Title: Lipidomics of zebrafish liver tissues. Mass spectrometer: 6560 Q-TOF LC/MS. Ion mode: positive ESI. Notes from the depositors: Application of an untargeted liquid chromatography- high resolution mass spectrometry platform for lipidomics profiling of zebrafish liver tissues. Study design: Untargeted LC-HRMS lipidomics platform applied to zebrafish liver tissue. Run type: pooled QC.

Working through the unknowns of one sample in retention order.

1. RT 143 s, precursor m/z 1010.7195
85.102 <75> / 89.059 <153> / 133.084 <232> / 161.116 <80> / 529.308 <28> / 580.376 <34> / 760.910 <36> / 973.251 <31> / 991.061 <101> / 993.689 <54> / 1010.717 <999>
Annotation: Small ions: 89.059 C4H9O2+, 85.102 C6H13+.

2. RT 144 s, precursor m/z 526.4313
71.086 <229> (C5H11+) / 73.065 <197> (C4H9O+) / 83.086 <47> (C6H11+) / 85.101 <416> (C6H13+) / 89.061 <999> / 131.068 <110> / 133.085 <506> / 177.107 <120> / 183.211 <90> (C13H27+) / 283.169 <63> / 327.201 <301> (C14H31O8+) / 387.154 <115> / 509.115 <129> / 509.414 <77>
Annotation: Ion formula C27H60NO8+; adduct and structure open. (p = 1.00)

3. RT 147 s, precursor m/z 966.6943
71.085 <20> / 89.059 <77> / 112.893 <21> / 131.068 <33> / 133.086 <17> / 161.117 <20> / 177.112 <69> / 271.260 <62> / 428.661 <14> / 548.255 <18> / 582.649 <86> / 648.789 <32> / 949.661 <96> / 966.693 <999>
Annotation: Precursor loses NH3 to 949.661. Small ions: 133.086 C6H13O3+, 89.059 C4H9O2+, 71.085 C5H11+.

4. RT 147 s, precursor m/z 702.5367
71.085 <382> (C5H11+) / 73.029 <77> (C3H5O2+) / 83.084 <95> (C6H11+) / 85.102 <606> (C6H13+) / 87.043 <469> (C4H7O2+) / 89.060 <999> (C4H9O2+) / 97.101 <90> (C7H13+) / 113.131 <226> (C8H17+) / 117.090 <81> (C6H13O2+) / 133.085 <583> (C6H13O3+) / 136.106 <83> / 164.019 <56> (C4H6NO6+) / 171.100 <52> / 177.111 <167> (C8H17O4+) / 179.126 <68> / 221.137 <118> (C10H21O5+) / 228.073 <66> / 315.285 <131> / 459.276 <60> / 503.304 <192> (C22H47O12+) / 685.509 <290> (C35H73O12+) / 702.536 <484> (precursor)
Annotation: Tentatively CCCCCCCCCCCCCOCCOCCOCCOCCOCCOCCOCCOCCOCCOCCOCCO or a related isomer (C35H72O12, [M+NH4]+). Likely class: Organooxygen compounds. This scan alone may not settle the call. (p = 0.51).
Structure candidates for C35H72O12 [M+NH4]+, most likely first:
CCCCCCCCCCCCCOCCOCCOCCOCCOCCOCCOCCOCCOCCOCCOCCO: 0.37
CC(C)CCCCCCCCCCOCCOCCOCCOCCOCCOCCOCCOCCOCCOCCOCCO: 0.06
none of these: 0.57

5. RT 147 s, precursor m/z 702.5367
73.065 <31> (C4H9O+) / 85.101 <34> (C6H13+) / 88.046 <34> / 89.059 <168> (C4H9O2+) / 110.034 <22> / 117.090 <24> (C6H13O2+) / 133.086 <123> (C6H13O3+) / 135.098 <26> / 177.109 <47> / 221.140 <18> (C10H21O5+) / 265.167 <17> / 353.214 <23> / 372.098 <17> / 397.251 <20> / 503.310 <50> / 571.330 <24> / 595.353 <26> / 623.390 <20> / 623.672 <26> / 685.510 <228> (C35H73O12+) / 686.514 <23> / 702.536 <999> (precursor)
Annotation: Tentatively CCCCCCCCCCCCCOCCOCCOCCOCCOCCOCCOCCOCCOCCOCCOCCO or a related isomer (C35H72O12, [M+NH4]+). Likely class: Organooxygen compounds. (p = 0.51).
Structure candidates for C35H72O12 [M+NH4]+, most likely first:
CCCCCCCCCCCCCOCCOCCOCCOCCOCCOCCOCCOCCOCCOCCOCCO: 0.41
CC(C)CCCCCCCCCCOCCOCCOCCOCCOCCOCCOCCOCCOCCOCCOCCO: 0.07
none of these: 0.52

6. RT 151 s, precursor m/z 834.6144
69.072 <35> / 71.085 <197> (C5H11+) / 85.101 <44> (C6H13+) / 87.045 <47> (C4H7O2+) / 89.059 <450> (C4H9O2+) / 117.090 <126> / 127.146 <36> / 133.085 <256> / 134.086 <49> / 141.165 <45> / 143.070 <53> (C7H11O3+) / 161.113 <52> / 177.112 <160> (C8H17O4+) / 178.119 <39> / 271.261 <105> / 309.189 <39> (C14H29O7+) / 315.290 <100> (C19H39O3+) / 353.214 <34> / 635.382 <52> (C28H59O15+) / 817.589 <164> (C41H85O15+) / 818.789 <32> / 834.613 <999> (precursor)
Annotation: Tentatively CCCCCCCCCCCCCOCCOCCOCCOCCOCCOCCOCCOCCOCCOCCOCCOCCOCCOCCO or a related isomer (C41H84O15, [M+NH4]+). Likely class: Organooxygen compounds. (p = 0.51).
Structure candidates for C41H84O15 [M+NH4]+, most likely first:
CCCCCCCCCCCCCOCCOCCOCCOCCOCCOCCOCCOCCOCCOCCOCCOCCOCCOCCO: 0.41
CC(C)CCCCCCCCCCOCCOCCOCCOCCOCCOCCOCCOCCOCCOCCOCCOCCOCCOCCO: 0.13
none of these: 0.46

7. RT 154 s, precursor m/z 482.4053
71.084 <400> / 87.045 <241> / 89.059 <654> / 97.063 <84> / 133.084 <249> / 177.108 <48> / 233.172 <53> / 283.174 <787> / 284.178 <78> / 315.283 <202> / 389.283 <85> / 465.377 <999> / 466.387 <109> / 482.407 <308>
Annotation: Small ions: 89.059 C4H9O2+, 87.045 C4H7O2+.

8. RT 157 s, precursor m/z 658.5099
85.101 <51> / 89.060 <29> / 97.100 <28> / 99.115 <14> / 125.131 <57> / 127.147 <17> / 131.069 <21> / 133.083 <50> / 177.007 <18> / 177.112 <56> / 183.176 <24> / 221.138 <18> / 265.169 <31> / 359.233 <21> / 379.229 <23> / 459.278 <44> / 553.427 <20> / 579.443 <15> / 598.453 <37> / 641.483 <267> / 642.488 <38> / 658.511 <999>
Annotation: Small ions: 127.147 C9H19+, 89.060 C4H9O2+, 85.101 C6H13+.

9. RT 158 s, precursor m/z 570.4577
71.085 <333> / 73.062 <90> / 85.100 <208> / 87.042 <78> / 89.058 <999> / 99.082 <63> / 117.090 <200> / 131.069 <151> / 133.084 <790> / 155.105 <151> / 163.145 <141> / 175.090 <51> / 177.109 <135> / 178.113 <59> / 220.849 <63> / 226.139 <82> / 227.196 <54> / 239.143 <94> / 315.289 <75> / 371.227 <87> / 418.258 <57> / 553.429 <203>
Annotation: Precursor loses NH3 to 553.429. Small ions: 85.100 C6H13+, 71.085 C5H11+.

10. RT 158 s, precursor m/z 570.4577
71.083 <81> / 85.100 <78> (C6H13+) / 87.041 <28> / 89.058 <152> / 91.076 <25> (C4H11O2+) / 110.029 <37> / 133.084 <146> / 167.066 <47> / 221.136 <49> / 227.200 <52> (C14H27O2+) / 272.202 <25> (C18H26NO+) / 283.171 <43> / 310.195 <46> / 327.193 <25> / 371.228 <135> (C16H35O9+) / 422.350 <26> (C22H48NO6+) / 482.346 <50> / 529.801 <56> / 535.418 <32> (C29H59O8+) / 553.431 <554> (C29H61O9+) / 554.433 <74> / 570.457 <999> (precursor)
Annotation: Tentative composition C29H64NO9+. The call may need more than this one scan. (p = 0.59).
Structure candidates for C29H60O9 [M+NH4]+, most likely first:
CCCCCCCCCCCCCOCCOCCOCCOCCOCCOCCOCCOCCO: 0.12
none of these: 0.88

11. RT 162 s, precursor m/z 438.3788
71.084 <444> / 72.089 <121> / 85.100 <162> (C6H13+) / 89.060 <999> / 107.068 <119> / 133.086 <557> / 151.095 <62> (C6H15O4+) / 177.108 <56> / 239.152 <74> / 243.084 <52>
Annotation: C23H52NO6+; most likely C23H48O6 as [M+NH4]+. No structure assigned. Likely class: Organooxygen compounds. (p = 0.89).
Structure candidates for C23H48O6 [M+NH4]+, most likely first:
2-[2-[2-[2-(2-tridecoxyethoxy)ethoxy]ethoxy]ethoxy]ethanol, CCCCCCCCCCCCCOCCOCCOCCOCCOCCO: 0.30
CCCCCCCCCCCC(C)OCCOCCOCCOCCOCCO (in silico): 0.07
none of these: 0.63

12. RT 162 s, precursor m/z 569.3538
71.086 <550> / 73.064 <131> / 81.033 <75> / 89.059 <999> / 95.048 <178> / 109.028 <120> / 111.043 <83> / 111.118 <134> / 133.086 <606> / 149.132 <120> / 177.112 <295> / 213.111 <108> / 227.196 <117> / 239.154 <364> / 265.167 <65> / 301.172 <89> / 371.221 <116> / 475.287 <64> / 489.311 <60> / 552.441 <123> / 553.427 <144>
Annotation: Small ions: 149.132 C11H17+, 89.059 C4H9O2+, 71.086 C5H11+.

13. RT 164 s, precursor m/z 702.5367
71.086 <17> (C5H11+) / 83.083 <10> / 84.976 <11> / 85.100 <17> / 87.044 <23> (C4H7O2+) / 89.060 <72> (C4H9O2+) / 99.127 <9> / 101.095 <9> (C6H13O+) / 113.131 <8> / 117.094 <17> / 127.147 <17> (C9H19+) / 133.085 <65> (C6H13O3+) / 177.111 <25> (C8H17O4+) / 309.185 <10> (C21H25O2+) / 353.215 <10> (C16H33O8+) / 415.256 <8> (C18H39O10+) / 459.275 <13> / 503.305 <27> (C22H47O12+) / 589.303 <17> / 685.510 <140> (C35H73O12+) / 686.514 <21> / 702.537 <999> (precursor)
Annotation: Tentatively CCCCCCCCCCCCCOCCOCCOCCOCCOCCOCCOCCOCCOCCOCCOCCO or a related isomer (C35H72O12, [M+NH4]+). Likely class: Organooxygen compounds. (p = 0.51).
Structure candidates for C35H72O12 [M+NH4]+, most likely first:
CCCCCCCCCCCCCOCCOCCOCCOCCOCCOCCOCCOCCOCCOCCOCCO: 0.41
CC(C)CCCCCCCCCCOCCOCCOCCOCCOCCOCCOCCOCCOCCOCCOCCO: 0.07
none of these: 0.52

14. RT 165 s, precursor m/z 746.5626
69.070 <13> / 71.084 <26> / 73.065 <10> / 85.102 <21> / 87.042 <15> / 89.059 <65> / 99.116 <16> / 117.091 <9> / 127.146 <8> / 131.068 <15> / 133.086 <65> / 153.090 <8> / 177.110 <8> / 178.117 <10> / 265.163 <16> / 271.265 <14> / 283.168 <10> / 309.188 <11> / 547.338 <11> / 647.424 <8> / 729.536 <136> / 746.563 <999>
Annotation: Small ions: 99.116 C7H15+, 89.059 C4H9O2+, 85.102 C6H13+, 69.070 C5H9+.

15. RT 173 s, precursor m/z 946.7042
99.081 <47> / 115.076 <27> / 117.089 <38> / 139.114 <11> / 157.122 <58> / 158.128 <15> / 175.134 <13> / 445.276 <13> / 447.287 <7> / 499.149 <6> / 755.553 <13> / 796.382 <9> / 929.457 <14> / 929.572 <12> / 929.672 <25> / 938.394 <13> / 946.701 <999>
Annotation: Precursor loses NH3 to 929.672. Small ions: 158.128 C7H16N3O+, 115.076 C6H11O2+.

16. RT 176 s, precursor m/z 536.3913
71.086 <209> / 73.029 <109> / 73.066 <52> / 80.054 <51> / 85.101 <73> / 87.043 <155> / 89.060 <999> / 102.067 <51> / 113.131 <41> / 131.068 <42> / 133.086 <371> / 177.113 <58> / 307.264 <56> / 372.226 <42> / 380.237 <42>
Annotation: Small ions: 89.060 C4H9O2+, 87.043 C4H7O2+, 85.101 C6H13+, 73.029 C3H5O2+, 71.086 C5H11+.

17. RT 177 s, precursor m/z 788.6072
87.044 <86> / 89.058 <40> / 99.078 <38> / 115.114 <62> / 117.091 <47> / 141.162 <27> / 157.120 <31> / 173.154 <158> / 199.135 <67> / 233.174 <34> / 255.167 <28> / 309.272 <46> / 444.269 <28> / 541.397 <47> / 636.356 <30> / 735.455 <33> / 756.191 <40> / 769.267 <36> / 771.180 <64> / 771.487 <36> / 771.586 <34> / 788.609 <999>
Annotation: Small ions: 173.154 C10H21O2+, 117.091 C6H13O2+, 87.044 C4H7O2+.

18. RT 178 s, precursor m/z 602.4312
71.085 <188> (C5H11+) / 73.028 <60> (C3H5O2+) / 73.066 <64> / 80.056 <46> / 83.087 <49> / 85.102 <80> (C6H13+) / 87.044 <123> (C4H7O2+) / 89.059 <999> / 97.101 <71> (C7H13+) / 117.091 <94> (C6H13O2+) / 133.085 <319> / 177.110 <101> / 199.120 <55>
Annotation: Tentative composition C32H60NO9+. This scan alone may not settle the call. (p = 0.70)

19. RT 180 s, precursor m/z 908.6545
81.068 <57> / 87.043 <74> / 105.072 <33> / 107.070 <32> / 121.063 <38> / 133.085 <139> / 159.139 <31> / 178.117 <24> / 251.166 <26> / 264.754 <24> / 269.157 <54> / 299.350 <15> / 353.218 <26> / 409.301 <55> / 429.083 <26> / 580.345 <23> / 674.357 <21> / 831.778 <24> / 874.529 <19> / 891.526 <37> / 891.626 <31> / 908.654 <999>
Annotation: Small ions: 107.070 C4H11O3+, 87.043 C4H7O2+.

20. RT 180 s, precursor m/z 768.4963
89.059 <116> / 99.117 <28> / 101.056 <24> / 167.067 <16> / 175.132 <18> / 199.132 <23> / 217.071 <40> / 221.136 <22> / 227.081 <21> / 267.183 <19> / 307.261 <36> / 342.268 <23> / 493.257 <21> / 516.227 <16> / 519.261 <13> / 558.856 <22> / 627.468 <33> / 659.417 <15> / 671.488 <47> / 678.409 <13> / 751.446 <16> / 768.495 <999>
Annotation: Precursor loses C2H8NO4P to 627.468. Small ions: 99.117 C7H15+, 89.059 C4H9O2+.

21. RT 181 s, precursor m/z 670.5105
87.045 <41> / 89.059 <81> (C4H9O2+) / 133.086 <155> (C6H13O3+) / 165.127 <45> (C11H17O+) / 283.264 <999> (C18H35O2+) / 284.269 <45>
Annotation: Tentatively CCCCCCCCCCCCCCCC(=O)OCCOCCOCCOCCOCCOCCOCCOCCOCCO or a related isomer (C34H68O11, [M+NH4]+). Likely class: Fatty Acyls. (p = 0.69).
Structure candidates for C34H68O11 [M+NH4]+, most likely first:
CCCCCCCCCCCCCCCC(=O)OCCOCCOCCOCCOCCOCCOCCOCCOCCO: 0.69
none of these: 0.31

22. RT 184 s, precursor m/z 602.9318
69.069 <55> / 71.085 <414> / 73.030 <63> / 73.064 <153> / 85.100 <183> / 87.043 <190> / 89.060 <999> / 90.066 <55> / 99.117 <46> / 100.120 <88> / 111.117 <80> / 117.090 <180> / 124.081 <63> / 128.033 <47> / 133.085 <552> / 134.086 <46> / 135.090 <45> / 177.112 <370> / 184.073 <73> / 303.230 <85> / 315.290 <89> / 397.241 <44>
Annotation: Small ions: 111.117 C8H15+, 89.060 C4H9O2+, 87.043 C4H7O2+, 85.100 C6H13+, 71.085 C5H11+.
